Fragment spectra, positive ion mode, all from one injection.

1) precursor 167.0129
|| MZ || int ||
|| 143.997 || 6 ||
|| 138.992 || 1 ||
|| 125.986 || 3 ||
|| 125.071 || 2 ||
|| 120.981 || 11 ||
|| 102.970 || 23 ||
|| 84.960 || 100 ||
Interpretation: Reads as inorganic or metal-containing ion. Confidence 0.80. RT = 0.5 min

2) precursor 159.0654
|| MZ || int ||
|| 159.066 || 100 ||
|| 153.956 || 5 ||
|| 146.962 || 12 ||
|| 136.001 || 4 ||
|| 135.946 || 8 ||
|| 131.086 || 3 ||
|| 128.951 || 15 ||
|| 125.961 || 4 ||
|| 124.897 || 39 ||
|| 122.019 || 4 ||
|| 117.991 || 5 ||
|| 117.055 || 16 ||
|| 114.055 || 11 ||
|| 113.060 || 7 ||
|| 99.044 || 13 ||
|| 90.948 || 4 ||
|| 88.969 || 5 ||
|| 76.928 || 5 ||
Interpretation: Tentative composition C7H11O4+. Possibly formed in the source. RT = 0.6 min

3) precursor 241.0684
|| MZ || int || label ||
|| 241.068 || 87 || precursor ||
|| 223.096 || 10 ||  ||
|| 209.081 || 7 ||  ||
|| 195.102 || 19 ||  ||
|| 181.086 || 7 ||  ||
|| 181.047 || 100 || C7H10NaO4+ ||
|| 167.071 || 9 || C9H11O3+ ||
|| 163.076 || 19 ||  ||
|| 159.066 || 29 || C7H11O4+ ||
|| 149.096 || 10 ||  ||
|| 142.939 || 7 ||  ||
|| 135.081 || 7 ||  ||
|| 119.086 || 8 ||  ||
|| 109.102 || 9 ||  ||
|| 107.086 || 20 ||  ||
|| 105.070 || 8 || C8H9+ ||
|| 95.086 || 11 || C7H11+ ||
|| 93.070 || 12 || C7H9+ ||
Interpretation: [M+Na]+ of C9H14O6; probably triacetin, CC(=O)OCC(COC(C)=O)OC(C)=O or a near isomer. Confidence 0.83. RT = 0.7 min.
Structure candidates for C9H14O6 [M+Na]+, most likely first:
triacetin, CC(=O)OCC(COC(C)=O)OC(C)=O (0.34)
other (0.66)

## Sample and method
Source given for the study: environmental samples
Mass spectrometer: Q Exactive
Sample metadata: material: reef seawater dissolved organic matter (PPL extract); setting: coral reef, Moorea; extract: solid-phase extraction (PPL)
Data set: Environmental Metabolomics from coral reef DOM from Moorea
